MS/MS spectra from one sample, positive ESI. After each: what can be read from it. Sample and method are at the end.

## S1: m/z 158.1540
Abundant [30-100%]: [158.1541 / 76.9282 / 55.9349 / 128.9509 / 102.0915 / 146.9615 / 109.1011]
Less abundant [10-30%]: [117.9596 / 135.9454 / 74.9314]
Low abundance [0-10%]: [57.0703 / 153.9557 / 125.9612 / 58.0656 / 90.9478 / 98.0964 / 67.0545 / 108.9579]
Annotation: Best ion formula, uncertain: C9H20NO+. It comes off at 308 s.

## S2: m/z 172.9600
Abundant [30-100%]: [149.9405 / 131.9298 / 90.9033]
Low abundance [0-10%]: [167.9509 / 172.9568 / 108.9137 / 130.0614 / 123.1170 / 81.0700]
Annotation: Reads as inorganic or metal-containing ion. It comes off at 300 s.

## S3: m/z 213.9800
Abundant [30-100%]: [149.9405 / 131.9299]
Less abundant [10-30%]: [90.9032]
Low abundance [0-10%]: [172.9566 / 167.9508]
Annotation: Reads as inorganic or metal-containing ion. It comes off at 299 s.

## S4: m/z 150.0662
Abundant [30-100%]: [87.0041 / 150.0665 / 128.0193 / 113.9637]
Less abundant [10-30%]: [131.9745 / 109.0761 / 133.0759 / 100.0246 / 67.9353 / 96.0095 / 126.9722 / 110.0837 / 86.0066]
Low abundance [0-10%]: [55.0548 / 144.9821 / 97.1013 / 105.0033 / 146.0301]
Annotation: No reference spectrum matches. Formula: undetermined. Fragments with one fitting formula: 55.0548 C4H7+. It comes off at 307 s.

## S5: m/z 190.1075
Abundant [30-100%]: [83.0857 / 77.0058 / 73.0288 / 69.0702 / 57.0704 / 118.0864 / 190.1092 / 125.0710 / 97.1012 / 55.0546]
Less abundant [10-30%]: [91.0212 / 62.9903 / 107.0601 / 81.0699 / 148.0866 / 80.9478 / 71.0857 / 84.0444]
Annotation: Best ion formula, uncertain: C8H16NO4+. It comes off at 295 s.
Peak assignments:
190.1092 C8H16NO4+ precursor
118.0864 C5H12NO2+ (C3H4O2 lost)
97.1012 C7H13+ (CH3NO4 lost)
84.0444 C4H6NO+ (C4H10O3 lost)
83.0857 C6H11+ (C2H5NO4 lost)
81.0699 C6H9+ (C2H7NO4 lost)
73.0288 C3H5O2+ (C5H11NO2 lost)
71.0857 C5H11+ (C3H5NO4 lost)
69.0702 C5H9+ (C3H7NO4 lost)
57.0704 C4H9+ (C4H7NO4 lost)
55.0546 C4H7+ (C4H9NO4 lost)

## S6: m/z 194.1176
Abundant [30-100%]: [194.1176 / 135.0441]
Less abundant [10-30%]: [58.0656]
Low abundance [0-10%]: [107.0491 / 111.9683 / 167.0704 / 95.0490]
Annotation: Tentatively (4-carboxyphenyl)methyl-trimethylazanium, C[N+](C)(C)Cc1ccc(C(=O)O)cc1 (C11H16NO2, [M]+). It comes off at 309 s.
Possible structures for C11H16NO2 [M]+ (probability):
(4-carboxyphenyl)methyl-trimethylazanium, C[N+](C)(C)Cc1ccc(C(=O)O)cc1, p=0.58
(3-carboxyphenyl)methyl-trimethylazanium, C[N+](C)(C)Cc1cccc(C(=O)O)c1, p=0.06
not listed, p=0.36
Peak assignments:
194.1176 C11H16NO2+ precursor
135.0441 C8H7O2+ (C3H9N lost)
107.0491 C7H7O+ (C4H9NO lost)
58.0656 C3H8N+ (C8H8O2 lost)

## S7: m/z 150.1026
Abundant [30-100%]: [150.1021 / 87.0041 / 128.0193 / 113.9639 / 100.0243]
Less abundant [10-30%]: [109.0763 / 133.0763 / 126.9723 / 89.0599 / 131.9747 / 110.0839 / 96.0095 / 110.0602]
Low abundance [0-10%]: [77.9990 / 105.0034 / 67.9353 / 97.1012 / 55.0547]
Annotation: The ion is C8H12N3+. A better scan would help confirm this. It comes off at 303 s.

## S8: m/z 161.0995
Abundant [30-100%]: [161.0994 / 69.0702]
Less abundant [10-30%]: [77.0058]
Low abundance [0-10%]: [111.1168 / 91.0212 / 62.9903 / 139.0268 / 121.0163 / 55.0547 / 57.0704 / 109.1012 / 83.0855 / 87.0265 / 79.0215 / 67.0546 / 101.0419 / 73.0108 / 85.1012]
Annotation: Likely formula C8H16OS ([M+H]+, ion C8H17OS+). It comes off at 305 s.
Possible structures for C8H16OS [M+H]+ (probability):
1-sulfinyloctane, CCCCCCCC=S=O, p=0.14
3-butyl-1-oxido-2,3,4,5-tetrahydrothiophen-1-ium, CCCCC1CC[S+]([O-])C1, p=0.04
2,4,6-trimethylthiane 1-oxide, CC1CC(C)S(=O)C(C)C1, p=0.04
not listed, p=0.78
Peak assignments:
161.0994 C8H17OS+ precursor
111.1168 C8H15+ (H2OS lost)
109.1012 C8H13+ (H4OS lost)
101.0419 C5H9S+ (C3H8O lost)
91.0212 C3H7OS+ (C5H10 lost)
87.0265 C4H7S+ (C4H10O lost)
83.0855 C6H11+ (C2H6OS lost)
79.0215 C2H7OS+ (C6H10 lost)
77.0058 C2H5OS+ (C6H12 lost)
73.0108 C3H5S+ (C5H12O lost)
69.0702 C5H9+ (C3H8OS lost)
67.0546 C5H7+ (C3H10OS lost)
62.9903 CH3OS+ (C7H14 lost)
57.0704 C4H9+ (C4H8OS lost)
55.0547 C4H7+ (C4H10OS lost)

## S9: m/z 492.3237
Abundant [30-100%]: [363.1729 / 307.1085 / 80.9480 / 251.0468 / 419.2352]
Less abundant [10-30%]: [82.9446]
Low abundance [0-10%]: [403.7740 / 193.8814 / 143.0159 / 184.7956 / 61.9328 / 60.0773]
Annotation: Likely formula C28H43O4P ([M+NH4]+, ion C28H47NO4P+). It comes off at 298 s.
Possible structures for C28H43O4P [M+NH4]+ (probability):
bis(2,4-ditert-butylphenyl) hydrogen phosphate, CC(C)(C)c1ccc(OP(=O)(O)Oc2ccc(C(C)(C)C)cc2C(C)(C)C)c(C(C)(C)C)c1, p=0.25
not listed, p=0.75
Peak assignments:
419.2352 C24H36O4P+ (C4H11N lost)
363.1729 C20H28O4P+ (C8H19N lost)
307.1085 C16H20O4P+ (C12H27N lost)
251.0468 C12H12O4P+

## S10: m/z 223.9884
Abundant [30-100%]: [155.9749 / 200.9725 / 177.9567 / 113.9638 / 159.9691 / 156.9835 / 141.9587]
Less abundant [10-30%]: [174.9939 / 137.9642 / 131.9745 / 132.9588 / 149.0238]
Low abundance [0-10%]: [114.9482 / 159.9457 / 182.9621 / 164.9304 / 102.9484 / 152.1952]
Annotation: Reads as inorganic or metal-containing ion. It comes off at 299 s.

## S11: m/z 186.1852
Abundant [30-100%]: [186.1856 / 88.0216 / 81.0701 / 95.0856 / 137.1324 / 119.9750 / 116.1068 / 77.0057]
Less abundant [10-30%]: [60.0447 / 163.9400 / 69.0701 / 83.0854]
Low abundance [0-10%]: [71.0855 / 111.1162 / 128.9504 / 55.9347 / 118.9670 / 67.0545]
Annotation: Likely formula C11H23NO ([M+H]+, ion C11H24NO+). It comes off at 301 s.
Peak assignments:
186.1856 C11H24NO+ precursor
137.1324 C10H17+ (CH7NO lost)
116.1068 C6H14NO+ (C5H10 lost)
111.1162 C8H15+ (C3H9NO lost)
95.0856 C7H11+ (C4H13NO lost)
83.0854 C6H11+ (C5H13NO lost)
81.0701 C6H9+ (C5H15NO lost)
71.0855 C5H11+ (C6H13NO lost)
69.0701 C5H9+ (C6H15NO lost)
67.0545 C5H7+ (C6H17NO lost)
60.0447 C2H6NO+ (C9H18 lost)

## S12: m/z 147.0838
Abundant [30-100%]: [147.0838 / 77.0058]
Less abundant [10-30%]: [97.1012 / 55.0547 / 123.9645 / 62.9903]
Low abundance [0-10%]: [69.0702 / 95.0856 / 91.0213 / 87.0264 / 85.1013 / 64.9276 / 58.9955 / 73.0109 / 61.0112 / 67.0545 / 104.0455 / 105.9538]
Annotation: Likely formula C7H14OS ([M+H]+, ion C7H15OS+). It comes off at 300 s.
Peak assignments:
147.0838 C7H15OS+ precursor
97.1012 C7H13+ (H2OS lost)
95.0856 C7H11+ (H4OS lost)
91.0213 C3H7OS+ (C4H8 lost)
87.0264 C4H7S+ (C3H8O lost)
85.1013 C6H13+ (CH2OS lost)
77.0058 C2H5OS+ (C5H10 lost)
73.0109 C3H5S+ (C4H10O lost)
69.0702 C5H9+ (C2H6OS lost)
67.0545 C5H7+ (C2H8OS lost)
62.9903 CH3OS+ (C6H12 lost)
61.0112 C2H5S+ (C5H10O lost)
58.9955 C2H3S+ (C5H12O lost)
55.0547 C4H7+ (C3H8OS lost)

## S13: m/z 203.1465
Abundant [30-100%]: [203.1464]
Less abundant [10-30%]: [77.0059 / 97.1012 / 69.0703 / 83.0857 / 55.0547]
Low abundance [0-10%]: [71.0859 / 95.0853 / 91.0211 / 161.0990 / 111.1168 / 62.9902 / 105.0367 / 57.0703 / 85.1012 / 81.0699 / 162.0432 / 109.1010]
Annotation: Likely formula C11H22OS ([M+H]+, ion C11H23OS+). It comes off at 297 s.
Peak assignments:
203.1464 C11H23OS+ precursor
161.0990 C8H17OS+ (C3H6 lost)
111.1168 C8H15+ (C3H8OS lost)
109.1010 C8H13+ (C3H10OS lost)
105.0367 C4H9OS+ (C7H14 lost)
97.1012 C7H13+ (C4H10OS lost)
95.0853 C7H11+ (C4H12OS lost)
91.0211 C3H7OS+ (C8H16 lost)
85.1012 C6H13+ (C5H10OS lost)
83.0857 C6H11+ (C5H12OS lost)
81.0699 C6H9+ (C5H14OS lost)
77.0059 C2H5OS+ (C9H18 lost)
71.0859 C5H11+ (C6H12OS lost)
69.0703 C5H9+ (C6H14OS lost)
62.9902 CH3OS+ (C10H20 lost)
57.0703 C4H9+ (C7H14OS lost)
55.0547 C4H7+ (C7H16OS lost)

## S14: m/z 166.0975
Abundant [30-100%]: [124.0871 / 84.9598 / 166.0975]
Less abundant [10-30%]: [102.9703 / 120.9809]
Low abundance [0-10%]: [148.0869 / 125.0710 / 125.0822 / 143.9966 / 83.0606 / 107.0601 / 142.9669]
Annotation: Best ion formula, uncertain: C8H12N3O+. It comes off at 298 s.

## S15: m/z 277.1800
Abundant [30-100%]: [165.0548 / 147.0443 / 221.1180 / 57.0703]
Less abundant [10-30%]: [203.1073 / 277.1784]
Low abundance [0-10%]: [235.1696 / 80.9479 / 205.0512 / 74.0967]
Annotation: Tentatively 3,5-Di-tert-butyl-4-hydroxycinnamic acid, (E)-, CC(C)(C)c1cc(C=CC(=O)O)cc(C(C)(C)C)c1O or a related isomer (C17H24O3, [M+H]+). Class: Cinnamic acids and derivatives. It comes off at 303 s.
Possible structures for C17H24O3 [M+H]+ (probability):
3,5-Di-tert-butyl-4-hydroxycinnamic acid, (E)-, CC(C)(C)c1cc(C=CC(=O)O)cc(C(C)(C)C)c1O, p=0.41
6,8-ditert-butyl-2-hydroxy-2,3-dihydrochromen-4-one, CC(C)(C)c1cc2c(c(C(C)(C)C)c1)OC(O)CC2=O, p=0.04
not listed, p=0.55
Peak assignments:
277.1784 C17H25O3+ precursor
235.1696 C15H23O2+ (C2H2O lost)
221.1180 C13H17O3+ (C4H8 lost)
203.1073 C13H15O2+ (C4H10O lost)
165.0548 C9H9O3+ (C8H16 lost)
147.0443 C9H7O2+ (C8H18O lost)
57.0703 C4H9+

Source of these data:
Acquired on: Q Exactive
Run type: blank
Method: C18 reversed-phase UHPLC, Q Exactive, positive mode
Dataset: EMP 500 Metabolomics
